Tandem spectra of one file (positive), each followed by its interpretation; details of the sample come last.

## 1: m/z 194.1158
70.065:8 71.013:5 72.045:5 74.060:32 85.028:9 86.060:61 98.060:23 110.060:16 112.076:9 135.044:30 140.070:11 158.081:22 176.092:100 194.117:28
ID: C11H16NO2+; most likely C11H15NO2 as [M+H]+. No structure assigned. tR 0.6 min.
Assigned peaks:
m/z 194.117 C11H16NO2+ (precursor)
m/z 140.070 C7H10NO2+ loss of C4H6
m/z 135.044 C8H7O2+ loss of C3H9N
m/z 112.076 C6H10NO+ loss of C5H6O
m/z 110.060 C6H8NO+ loss of C5H8O
m/z 98.060 C5H8NO+ loss of C6H8O
m/z 86.060 C4H8NO+
m/z 85.028 C4H5O2+
m/z 74.060 C3H8NO+
m/z 72.045 C3H6NO+
m/z 71.013 C3H3O2+
m/z 70.065 C4H8N+

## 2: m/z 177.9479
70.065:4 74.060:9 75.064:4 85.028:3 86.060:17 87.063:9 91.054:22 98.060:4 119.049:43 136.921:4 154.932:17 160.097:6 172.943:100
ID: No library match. No confident formula. tR 0.6 min.

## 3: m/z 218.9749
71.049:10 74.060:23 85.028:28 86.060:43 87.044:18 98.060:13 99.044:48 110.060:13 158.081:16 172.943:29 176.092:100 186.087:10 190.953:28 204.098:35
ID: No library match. No confident formula. tR 0.6 min.

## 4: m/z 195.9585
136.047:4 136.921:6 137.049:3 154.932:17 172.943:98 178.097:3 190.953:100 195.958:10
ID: Reads as inorganic or metal-containing ion. tR 0.6 min.

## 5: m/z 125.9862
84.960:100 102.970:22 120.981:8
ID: Probably not a sample metabolite as such: calcium adduct ion, CaC3H4NO2+. tR 0.6 min.

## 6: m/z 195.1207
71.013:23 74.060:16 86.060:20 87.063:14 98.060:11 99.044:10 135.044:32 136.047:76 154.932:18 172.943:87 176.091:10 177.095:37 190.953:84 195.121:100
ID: Ion formula probably C11H16NO2+. What was isolated is the M+1 isotope of that ion. tR 0.6 min.

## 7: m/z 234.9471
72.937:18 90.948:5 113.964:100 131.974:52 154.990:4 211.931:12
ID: Reads as inorganic or metal-containing ion. tR 0.7 min.

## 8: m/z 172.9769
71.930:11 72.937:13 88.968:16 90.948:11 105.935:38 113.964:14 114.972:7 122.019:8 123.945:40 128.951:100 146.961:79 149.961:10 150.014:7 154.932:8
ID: Reads as inorganic or metal-containing ion. tR 0.7 min.

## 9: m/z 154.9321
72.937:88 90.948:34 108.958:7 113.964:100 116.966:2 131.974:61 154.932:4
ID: Reads as inorganic or metal-containing ion. tR 0.7 min.

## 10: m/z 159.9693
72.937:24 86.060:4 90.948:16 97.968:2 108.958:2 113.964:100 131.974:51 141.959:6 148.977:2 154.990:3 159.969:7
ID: Reads as inorganic or metal-containing ion. tR 0.7 min.

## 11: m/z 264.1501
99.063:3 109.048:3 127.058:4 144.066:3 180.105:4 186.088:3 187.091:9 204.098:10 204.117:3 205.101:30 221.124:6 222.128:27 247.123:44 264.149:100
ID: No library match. Formula candidates: C17H18N3+ 0.79. Top candidate: [M+H]+ of C17H17N3. Assuming C17H18N3+: fragments: 247.123 C17H15N2+, 222.128 C16H16N+, 205.101 C16H13+. Losses from the precursor: NH3 to 247.123. tR 0.7 min.

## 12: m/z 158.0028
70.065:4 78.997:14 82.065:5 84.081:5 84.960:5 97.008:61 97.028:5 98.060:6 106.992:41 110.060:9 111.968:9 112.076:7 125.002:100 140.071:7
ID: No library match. No confident formula. tR 0.7 min.

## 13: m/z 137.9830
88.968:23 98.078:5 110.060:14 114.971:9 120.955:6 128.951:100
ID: Reads as inorganic or metal-containing ion. tR 0.7 min.

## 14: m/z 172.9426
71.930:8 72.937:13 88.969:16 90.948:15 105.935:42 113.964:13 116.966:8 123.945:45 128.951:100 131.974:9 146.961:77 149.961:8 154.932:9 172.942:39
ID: Reads as inorganic or metal-containing ion. tR 0.7 min.

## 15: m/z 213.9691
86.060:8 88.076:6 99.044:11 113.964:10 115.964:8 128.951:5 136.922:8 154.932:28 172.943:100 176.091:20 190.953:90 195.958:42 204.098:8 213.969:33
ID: Reads as inorganic or metal-containing ion. tR 0.7 min.

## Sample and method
Acquired on: Q Exactive
Method: Q Exactive, Scherzo column
Run type: standard
Project: Fungal symbiont annotation validation
Tags: Fungal symbiont
